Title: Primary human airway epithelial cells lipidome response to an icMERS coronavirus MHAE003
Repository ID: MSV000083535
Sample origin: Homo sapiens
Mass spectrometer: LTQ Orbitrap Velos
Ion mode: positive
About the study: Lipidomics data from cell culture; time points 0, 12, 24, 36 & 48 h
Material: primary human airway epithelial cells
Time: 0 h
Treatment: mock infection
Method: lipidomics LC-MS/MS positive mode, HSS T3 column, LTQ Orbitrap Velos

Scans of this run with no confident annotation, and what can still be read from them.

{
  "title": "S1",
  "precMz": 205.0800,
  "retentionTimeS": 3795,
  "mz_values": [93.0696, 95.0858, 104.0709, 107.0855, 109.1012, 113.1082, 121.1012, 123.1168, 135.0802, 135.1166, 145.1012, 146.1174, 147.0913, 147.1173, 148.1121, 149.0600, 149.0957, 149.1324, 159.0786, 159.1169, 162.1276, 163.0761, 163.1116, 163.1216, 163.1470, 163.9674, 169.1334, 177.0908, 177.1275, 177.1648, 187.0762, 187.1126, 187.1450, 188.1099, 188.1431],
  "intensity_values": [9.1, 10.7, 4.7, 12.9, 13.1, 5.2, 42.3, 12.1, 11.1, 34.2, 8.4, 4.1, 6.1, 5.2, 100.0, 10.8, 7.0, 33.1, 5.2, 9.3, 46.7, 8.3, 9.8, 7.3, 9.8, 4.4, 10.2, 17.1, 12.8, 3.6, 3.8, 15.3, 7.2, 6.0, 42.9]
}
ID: Fragments with one fitting formula: 147.0913 C9H11N2+, 145.1012 C11H13+, 93.0696 C7H9+.

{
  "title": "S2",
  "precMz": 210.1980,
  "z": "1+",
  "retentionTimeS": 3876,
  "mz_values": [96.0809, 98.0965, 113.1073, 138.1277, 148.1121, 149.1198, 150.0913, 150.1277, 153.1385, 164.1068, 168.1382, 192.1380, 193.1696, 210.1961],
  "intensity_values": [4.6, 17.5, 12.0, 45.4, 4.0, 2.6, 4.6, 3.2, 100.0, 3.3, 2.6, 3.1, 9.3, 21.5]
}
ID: Fragments with one fitting formula: 153.1385 C9H17N2+, 138.1277 C9H16N+, 113.1073 C6H13N2+, 98.0965 C6H12N+.

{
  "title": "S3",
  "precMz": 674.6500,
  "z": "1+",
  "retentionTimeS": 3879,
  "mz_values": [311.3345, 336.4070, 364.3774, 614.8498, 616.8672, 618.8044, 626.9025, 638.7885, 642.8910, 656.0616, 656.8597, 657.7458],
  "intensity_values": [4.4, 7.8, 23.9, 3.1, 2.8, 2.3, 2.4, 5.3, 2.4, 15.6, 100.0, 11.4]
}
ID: Reads as inorganic or metal-containing ion.

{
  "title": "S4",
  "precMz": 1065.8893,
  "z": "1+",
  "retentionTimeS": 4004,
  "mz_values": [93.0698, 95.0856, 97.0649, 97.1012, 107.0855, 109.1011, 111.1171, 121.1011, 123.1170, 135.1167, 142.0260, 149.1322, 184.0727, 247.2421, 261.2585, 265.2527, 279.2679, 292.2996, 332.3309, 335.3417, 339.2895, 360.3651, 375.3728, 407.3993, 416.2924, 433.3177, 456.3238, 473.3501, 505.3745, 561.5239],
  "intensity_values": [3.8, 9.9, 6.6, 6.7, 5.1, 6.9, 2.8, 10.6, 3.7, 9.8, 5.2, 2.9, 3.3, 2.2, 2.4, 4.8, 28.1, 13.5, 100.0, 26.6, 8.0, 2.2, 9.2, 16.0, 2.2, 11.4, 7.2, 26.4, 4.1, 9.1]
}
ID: Fragments with one fitting formula: 135.1167 C10H15+, 121.1011 C9H13+, 109.1011 C8H13+, 107.0855 C8H11+, 97.1012 C7H13+, 95.0856 C7H11+.

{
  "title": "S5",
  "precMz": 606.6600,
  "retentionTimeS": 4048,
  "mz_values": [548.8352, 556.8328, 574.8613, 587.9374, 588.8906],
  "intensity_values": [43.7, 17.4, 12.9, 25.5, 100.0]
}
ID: Reads as inorganic or metal-containing ion.

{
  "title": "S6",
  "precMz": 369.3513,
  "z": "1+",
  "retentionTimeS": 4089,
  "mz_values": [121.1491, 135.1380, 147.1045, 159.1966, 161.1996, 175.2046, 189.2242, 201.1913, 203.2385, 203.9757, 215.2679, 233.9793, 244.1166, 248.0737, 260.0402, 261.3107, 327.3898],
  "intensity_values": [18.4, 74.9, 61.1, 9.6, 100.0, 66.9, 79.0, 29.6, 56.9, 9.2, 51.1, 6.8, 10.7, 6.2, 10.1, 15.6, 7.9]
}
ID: The ion is C27H45+. A better scan would help confirm this. Much of the strong signal is not assigned to this ion.

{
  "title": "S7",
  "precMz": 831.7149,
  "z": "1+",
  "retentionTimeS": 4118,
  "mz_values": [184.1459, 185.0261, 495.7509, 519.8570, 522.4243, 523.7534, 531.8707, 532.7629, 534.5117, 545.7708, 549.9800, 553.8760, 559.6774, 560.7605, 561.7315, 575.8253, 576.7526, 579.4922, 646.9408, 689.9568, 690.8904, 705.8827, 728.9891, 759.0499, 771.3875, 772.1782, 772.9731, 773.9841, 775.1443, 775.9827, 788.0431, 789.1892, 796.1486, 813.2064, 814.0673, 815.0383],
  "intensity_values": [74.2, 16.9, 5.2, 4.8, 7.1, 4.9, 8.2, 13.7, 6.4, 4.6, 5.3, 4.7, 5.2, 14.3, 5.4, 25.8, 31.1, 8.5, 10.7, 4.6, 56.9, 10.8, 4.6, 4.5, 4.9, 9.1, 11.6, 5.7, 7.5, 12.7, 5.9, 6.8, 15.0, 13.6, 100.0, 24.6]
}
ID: The ion is C51H95N2O6+. Another ion of the same compound would help confirm this. Much of the strong signal is not assigned to this ion.

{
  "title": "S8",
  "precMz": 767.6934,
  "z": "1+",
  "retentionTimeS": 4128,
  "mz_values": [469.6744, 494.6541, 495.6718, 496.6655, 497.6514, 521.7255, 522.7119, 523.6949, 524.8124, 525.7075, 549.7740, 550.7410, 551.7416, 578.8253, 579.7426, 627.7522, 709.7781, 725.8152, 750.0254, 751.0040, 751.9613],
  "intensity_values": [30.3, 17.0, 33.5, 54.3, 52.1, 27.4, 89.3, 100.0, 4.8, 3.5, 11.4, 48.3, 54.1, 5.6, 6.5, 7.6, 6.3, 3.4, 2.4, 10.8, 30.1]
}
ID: Best ion formula, uncertain: C47H92NO6+. What was isolated is the M+1 isotope of that ion.

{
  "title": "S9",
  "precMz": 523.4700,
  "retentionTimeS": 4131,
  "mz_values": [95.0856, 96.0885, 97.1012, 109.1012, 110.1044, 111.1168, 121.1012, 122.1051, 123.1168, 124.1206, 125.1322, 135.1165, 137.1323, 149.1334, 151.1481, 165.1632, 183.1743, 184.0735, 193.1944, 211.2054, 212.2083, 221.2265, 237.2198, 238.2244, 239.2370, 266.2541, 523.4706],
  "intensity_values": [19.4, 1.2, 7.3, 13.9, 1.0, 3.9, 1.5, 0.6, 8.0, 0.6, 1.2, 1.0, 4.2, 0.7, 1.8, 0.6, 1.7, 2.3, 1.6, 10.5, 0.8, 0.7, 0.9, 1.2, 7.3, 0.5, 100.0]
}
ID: Best ion formula, uncertain: C33H63O4+.
Peak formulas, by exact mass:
- 523.4706: C33H63O4+ precursor
- 239.2370: C16H31O+
- 237.2198: C16H29O+
- 211.2054: C14H27O+
- 193.1944: C14H25+
- 183.1743: C12H23O+
- 151.1481: C11H19+
- 137.1323: C10H17+
- 135.1165: C10H15+
- 125.1322: C9H17+
- 123.1168: C9H15+
- 121.1012: C9H13+
- 111.1168: C8H15+
- 109.1012: C8H13+
- 97.1012: C7H13+
- 95.0856: C7H11+

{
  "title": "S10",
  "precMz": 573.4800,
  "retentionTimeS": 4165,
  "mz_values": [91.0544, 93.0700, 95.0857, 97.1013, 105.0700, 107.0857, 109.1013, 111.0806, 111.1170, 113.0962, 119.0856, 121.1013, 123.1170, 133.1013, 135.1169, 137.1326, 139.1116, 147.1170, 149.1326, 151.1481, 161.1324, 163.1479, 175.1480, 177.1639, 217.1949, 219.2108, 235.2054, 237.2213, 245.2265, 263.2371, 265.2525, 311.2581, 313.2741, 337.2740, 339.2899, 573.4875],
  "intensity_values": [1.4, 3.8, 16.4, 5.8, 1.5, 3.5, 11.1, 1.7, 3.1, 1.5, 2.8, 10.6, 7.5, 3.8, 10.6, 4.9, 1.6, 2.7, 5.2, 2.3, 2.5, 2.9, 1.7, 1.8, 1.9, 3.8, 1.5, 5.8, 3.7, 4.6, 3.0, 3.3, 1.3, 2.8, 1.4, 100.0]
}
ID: Fragments with one fitting formula: 163.1479 C12H19+, 161.1324 C12H17+, 151.1481 C11H19+, 149.1326 C11H17+, 147.1170 C11H15+, 137.1326 C10H17+, 135.1169 C10H15+, 133.1013 C10H13+, 123.1170 C9H15+, 121.1013 C9H13+, 119.0856 C9H11+, 111.1170 C8H15+, 109.1013 C8H13+, 107.0857 C8H11+, 105.0700 C8H9+, 97.1013 C7H13+, 95.0857 C7H11+, 93.0700 C7H9+, 91.0544 C7H7+. Tentative formulas, best first: C32H65N2O6+ (score 0.21, explains 100%).

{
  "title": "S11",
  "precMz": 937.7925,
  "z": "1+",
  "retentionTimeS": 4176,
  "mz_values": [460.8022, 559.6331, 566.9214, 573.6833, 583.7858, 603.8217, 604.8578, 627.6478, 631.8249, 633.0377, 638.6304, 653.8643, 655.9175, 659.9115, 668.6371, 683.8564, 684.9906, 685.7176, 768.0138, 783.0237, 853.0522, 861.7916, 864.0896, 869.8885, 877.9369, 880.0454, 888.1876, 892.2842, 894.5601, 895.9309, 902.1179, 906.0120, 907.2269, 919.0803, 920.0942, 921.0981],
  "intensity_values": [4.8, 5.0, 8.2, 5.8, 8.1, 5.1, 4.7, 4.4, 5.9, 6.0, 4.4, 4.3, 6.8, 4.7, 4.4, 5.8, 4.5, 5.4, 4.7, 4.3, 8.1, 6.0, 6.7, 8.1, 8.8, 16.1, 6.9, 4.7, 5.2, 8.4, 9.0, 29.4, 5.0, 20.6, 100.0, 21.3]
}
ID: Best ion formula, uncertain: C59H105N2O6+. Another ion of the same compound would help confirm this.

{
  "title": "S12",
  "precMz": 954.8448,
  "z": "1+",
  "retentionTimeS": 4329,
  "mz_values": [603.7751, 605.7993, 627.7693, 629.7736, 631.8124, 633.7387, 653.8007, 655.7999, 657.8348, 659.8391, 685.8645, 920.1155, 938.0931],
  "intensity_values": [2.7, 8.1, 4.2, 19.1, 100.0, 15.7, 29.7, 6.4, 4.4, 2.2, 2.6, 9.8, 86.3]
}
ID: Best ion formula, uncertain: C61H112NO6+.

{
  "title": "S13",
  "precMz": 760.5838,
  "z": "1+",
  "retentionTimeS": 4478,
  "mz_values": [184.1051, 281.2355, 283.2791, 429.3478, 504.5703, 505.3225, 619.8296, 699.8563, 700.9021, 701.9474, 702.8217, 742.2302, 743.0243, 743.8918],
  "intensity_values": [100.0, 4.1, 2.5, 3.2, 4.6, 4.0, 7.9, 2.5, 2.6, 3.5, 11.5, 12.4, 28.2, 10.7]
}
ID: Best ion formula, uncertain: C42H83NO8P+. A better scan would help confirm this. Much of the strong signal is not assigned to this ion.

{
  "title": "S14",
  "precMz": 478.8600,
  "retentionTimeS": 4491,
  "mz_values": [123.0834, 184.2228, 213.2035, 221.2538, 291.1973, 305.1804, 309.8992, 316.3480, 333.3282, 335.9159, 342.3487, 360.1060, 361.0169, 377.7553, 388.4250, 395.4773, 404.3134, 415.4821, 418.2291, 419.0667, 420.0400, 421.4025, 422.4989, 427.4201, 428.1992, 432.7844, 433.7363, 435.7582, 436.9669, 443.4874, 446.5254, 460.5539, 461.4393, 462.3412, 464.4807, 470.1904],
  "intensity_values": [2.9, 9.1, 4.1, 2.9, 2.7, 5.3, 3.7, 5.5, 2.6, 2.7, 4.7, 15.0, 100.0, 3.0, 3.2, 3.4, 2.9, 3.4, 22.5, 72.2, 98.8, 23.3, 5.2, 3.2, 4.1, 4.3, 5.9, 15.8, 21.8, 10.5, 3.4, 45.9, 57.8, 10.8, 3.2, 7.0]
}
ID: Reads as inorganic or metal-containing ion. A better scan would help confirm this.

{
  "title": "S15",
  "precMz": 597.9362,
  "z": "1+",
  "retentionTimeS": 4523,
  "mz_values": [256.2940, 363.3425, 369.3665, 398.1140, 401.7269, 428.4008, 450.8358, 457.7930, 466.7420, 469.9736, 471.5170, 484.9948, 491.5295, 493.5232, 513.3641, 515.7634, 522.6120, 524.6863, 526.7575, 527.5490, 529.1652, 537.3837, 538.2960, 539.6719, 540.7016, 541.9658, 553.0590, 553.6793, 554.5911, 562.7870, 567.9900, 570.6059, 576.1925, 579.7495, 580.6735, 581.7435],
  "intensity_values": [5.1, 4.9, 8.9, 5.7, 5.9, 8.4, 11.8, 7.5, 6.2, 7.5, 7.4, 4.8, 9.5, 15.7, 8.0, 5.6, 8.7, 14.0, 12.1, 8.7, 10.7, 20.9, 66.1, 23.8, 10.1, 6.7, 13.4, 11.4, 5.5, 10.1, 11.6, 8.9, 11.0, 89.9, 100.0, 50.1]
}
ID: Reads as inorganic or metal-containing ion.

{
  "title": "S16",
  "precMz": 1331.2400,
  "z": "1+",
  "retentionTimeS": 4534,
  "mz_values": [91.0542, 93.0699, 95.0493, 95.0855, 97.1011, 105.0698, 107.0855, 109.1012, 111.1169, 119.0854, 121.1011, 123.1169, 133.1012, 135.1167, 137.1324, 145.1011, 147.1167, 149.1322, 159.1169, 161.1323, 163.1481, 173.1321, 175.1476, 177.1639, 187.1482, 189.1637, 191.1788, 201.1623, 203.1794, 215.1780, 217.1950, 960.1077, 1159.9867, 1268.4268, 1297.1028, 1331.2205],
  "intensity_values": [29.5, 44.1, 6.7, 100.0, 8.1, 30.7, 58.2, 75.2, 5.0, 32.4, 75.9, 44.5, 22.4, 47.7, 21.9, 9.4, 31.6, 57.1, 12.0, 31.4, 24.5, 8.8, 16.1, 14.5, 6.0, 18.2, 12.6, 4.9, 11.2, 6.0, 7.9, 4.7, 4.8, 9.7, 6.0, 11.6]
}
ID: Fragments with one fitting formula: 173.1321 C13H17+, 163.1481 C12H19+, 161.1323 C12H17+, 159.1169 C12H15+, 149.1322 C11H17+, 147.1167 C11H15+, 145.1011 C11H13+, 137.1324 C10H17+, 135.1167 C10H15+, 133.1012 C10H13+, 123.1169 C9H15+, 121.1011 C9H13+, 119.0854 C9H11+, 109.1012 C8H13+, 107.0855 C8H11+, 105.0698 C8H9+, 97.1011 C7H13+, 95.0855 C7H11+, 93.0699 C7H9+, 91.0542 C7H7+.
